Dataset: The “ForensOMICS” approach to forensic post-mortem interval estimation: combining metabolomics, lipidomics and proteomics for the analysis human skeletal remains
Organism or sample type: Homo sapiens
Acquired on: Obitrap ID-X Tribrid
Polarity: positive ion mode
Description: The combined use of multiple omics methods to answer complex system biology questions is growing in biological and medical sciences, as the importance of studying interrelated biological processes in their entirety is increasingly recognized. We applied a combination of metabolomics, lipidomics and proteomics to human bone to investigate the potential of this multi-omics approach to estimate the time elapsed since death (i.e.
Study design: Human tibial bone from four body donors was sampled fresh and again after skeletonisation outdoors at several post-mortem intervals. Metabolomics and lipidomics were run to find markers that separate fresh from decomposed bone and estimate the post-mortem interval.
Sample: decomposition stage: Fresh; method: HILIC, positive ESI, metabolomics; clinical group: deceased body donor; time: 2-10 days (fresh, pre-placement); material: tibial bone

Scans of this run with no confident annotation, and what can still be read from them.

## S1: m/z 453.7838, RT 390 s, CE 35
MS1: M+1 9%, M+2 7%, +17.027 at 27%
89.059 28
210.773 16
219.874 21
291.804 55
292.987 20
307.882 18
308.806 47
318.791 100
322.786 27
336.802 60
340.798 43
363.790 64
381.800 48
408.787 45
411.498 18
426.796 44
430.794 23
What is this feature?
Likely inorganic or metal-containing ion.

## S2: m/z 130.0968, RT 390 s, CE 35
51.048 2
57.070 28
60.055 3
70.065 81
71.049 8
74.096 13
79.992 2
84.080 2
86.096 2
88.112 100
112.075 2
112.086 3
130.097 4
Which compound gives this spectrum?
Ion C5H12N3O+, likely [M+H]+ of C5H11N3O; structure open. The spectrum may be mixed.
Annotated peaks: 57.070 C4H9+ loss of CH3N3O; 70.065 C4H8N+ loss of CH4N2O; 71.049 C4H7O+ loss of CH5N3; 74.096 C4H12N+ loss of CN2O; 130.097 C5H12N3O+ (precursor)
Candidates for C5H11N3O [M+H]+, with the chance of each: 4-guanidinobutanal, N=C(N)NCCCC=O, p=0.18; 2-hydroxypyrrolidine-1-carboximidamide, N=C(N)N1CCCC1O, p=0.13; something else, p=0.69

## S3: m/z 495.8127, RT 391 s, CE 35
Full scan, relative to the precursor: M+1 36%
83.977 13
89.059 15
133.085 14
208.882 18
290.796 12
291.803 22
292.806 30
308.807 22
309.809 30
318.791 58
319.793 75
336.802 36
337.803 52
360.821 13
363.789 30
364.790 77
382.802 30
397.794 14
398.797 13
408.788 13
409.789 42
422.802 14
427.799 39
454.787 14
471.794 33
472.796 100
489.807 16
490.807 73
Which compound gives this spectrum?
Likely inorganic or metal-containing ion.

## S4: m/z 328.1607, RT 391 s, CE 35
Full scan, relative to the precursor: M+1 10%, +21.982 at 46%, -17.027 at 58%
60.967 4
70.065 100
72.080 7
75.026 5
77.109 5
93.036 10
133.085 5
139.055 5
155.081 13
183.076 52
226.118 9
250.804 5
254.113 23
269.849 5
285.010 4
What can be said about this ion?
Ion C13H22N5O5+, likely [M+H]+ of C13H21N5O5; structure open.
Annotated peaks: 70.065 C4H8N+; 72.080 C4H10N+; 133.085 C6H13O3+ loss of C7H9N5O2; 155.081 C7H11N2O2+ loss of C6H11N3O3; 183.076 C8H11N2O3+ loss of C5H11N3O2; 226.118 C10H16N3O3+ loss of C3H6N2O2; 254.113 C11H16N3O4+ loss of C2H6N2O
Candidates for C13H21N5O5 [M+H]+, with the chance of each: CC(NC(=O)C1CCCN1C(=O)CNC=O)C(=O)NCC(N)=O (in silico), p=0.19; something else, p=0.81

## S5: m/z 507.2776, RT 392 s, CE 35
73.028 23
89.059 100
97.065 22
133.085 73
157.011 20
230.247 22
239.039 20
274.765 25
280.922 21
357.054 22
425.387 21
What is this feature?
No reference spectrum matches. No confident formula.

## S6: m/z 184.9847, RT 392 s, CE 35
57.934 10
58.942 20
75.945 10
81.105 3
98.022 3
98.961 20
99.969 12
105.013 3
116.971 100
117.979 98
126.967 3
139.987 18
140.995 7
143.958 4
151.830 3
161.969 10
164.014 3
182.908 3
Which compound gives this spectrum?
Likely inorganic or metal-containing ion.

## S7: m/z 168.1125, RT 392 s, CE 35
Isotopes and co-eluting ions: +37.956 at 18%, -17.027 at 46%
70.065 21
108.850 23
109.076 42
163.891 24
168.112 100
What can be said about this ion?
Ion C8H14N3O+, likely [M+H]+ of C8H13N3O; structure open.
Annotated peaks: 70.065 C4H8N+ loss of C4H6N2O; 109.076 C6H9N2+ loss of C2H5NO; 168.112 C8H14N3O+ (precursor)
Candidates for C8H13N3O [M+H]+, with the chance of each: CC(=O)NN=C1C=CN(C)CC1 (in silico), p=0.07; 5-methyl-3-piperidin-4-yl-1,2,4-oxadiazole, Cc1nc(C2CCNCC2)no1, p=0.03; something else, p=0.90

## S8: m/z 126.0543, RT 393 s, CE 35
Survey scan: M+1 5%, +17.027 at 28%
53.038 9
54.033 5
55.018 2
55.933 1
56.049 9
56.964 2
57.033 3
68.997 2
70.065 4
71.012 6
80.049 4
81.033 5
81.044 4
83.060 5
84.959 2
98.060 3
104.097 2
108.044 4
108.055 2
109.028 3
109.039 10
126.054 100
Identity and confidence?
Ion C6H8NO2+, likely [M+H]+ of C6H7NO2; structure open.
Annotated peaks: 53.038 C4H5+ loss of C2H3NO2; 54.033 C3H4N+ loss of C3H4O2; 55.018 C3H3O+ loss of C3H5NO; 56.049 C3H6N+ loss of C3H2O2; 57.033 C3H5O+ loss of C3H3NO; 68.997 C3HO2+ loss of C3H7N; 70.065 C4H8N+ loss of C2O2; 71.012 C3H3O2+ loss of C3H5N; 80.049 C5H6N+ loss of CH2O2; 81.033 C5H5O+ loss of CH3NO; 98.060 C5H8NO+ loss of CO; 108.044 C6H6NO+ loss of H2O; 109.028 C6H5O2+ loss of NH3; 126.054 C6H8NO2+ (precursor)
Candidates for C6H7NO2 [M+H]+, with the chance of each: 2-methyl-4H-1,4-oxazepin-5-one, CC1=CNC(=O)C=CO1, p=0.06; Cc1occc(=O)c1N (in silico), p=0.04; Cc1c(N)occc1=O (in silico), p=0.03; something else, p=0.87

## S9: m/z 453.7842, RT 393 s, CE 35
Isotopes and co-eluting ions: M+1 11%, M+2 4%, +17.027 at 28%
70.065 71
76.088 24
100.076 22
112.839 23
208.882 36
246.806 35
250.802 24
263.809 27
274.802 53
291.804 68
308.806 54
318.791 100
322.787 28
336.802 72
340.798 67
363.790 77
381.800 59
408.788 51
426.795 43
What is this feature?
Likely inorganic or metal-containing ion.

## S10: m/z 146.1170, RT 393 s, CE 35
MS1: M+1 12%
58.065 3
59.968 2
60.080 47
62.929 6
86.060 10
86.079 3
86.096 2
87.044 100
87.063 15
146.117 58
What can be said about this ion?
Tentatively Deoxycarnitine, C[N+](C)(C)CCCC(=O)O (C7H16NO2, [M]+).
Annotated peaks: 60.080 C3H10N+ loss of C4H6O2; 86.060 C4H8NO+ loss of C3H8O; 87.044 C4H7O2+ loss of C3H9N; 146.117 C7H16NO2+ (precursor)
Candidates for C7H16NO2 [M]+, with the chance of each: Deoxycarnitine, C[N+](C)(C)CCCC(=O)O, p=0.60; Acetylcholine, CC(=O)OCC[N+](C)(C)C, p=0.10; something else, p=0.30

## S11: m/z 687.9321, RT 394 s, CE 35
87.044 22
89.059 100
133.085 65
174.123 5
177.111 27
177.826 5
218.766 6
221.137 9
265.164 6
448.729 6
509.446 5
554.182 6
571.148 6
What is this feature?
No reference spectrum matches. No confident formula. The spectrum may be mixed.

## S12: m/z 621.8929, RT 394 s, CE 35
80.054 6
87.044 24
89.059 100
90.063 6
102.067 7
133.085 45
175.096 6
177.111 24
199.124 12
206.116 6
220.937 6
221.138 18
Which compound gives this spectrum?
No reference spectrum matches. No confident formula. The spectrum may be mixed.

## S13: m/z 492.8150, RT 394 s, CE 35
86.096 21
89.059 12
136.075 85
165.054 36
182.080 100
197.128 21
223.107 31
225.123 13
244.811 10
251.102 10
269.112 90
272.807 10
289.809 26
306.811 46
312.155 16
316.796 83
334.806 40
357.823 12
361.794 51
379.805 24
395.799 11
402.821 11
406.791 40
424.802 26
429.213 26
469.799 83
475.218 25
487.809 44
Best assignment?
Likely inorganic or metal-containing ion. A better scan would help confirm this. The spectrum may be mixed.

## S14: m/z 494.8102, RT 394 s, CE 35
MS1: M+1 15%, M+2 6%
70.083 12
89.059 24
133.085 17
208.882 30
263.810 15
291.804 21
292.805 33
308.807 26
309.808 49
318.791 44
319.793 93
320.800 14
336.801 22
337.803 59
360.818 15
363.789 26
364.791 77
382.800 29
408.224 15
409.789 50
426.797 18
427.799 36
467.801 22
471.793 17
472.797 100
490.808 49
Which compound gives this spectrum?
Likely inorganic or metal-containing ion.

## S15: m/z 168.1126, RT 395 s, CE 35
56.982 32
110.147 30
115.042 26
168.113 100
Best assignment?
Ion formula C8H14N3O+; adduct and structure open. A better scan would help confirm this.

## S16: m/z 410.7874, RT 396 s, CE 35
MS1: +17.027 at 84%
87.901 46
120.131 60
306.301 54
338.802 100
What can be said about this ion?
Likely inorganic or metal-containing ion. A better scan would help confirm this.

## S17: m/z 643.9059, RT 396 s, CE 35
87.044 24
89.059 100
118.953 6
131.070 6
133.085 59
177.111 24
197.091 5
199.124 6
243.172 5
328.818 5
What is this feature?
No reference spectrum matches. No confident formula. The spectrum may be mixed.

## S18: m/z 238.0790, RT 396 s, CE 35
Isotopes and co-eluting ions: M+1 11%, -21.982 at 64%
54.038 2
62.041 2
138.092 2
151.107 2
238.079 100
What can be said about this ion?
Ion formula C8H13N3NaO4+; adduct and structure open. Another ion of the same compound would help confirm this.

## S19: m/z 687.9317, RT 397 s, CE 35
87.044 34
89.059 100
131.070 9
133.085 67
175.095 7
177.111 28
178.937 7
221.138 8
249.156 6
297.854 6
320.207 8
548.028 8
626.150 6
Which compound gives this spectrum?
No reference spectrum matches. No confident formula. The spectrum may be mixed.
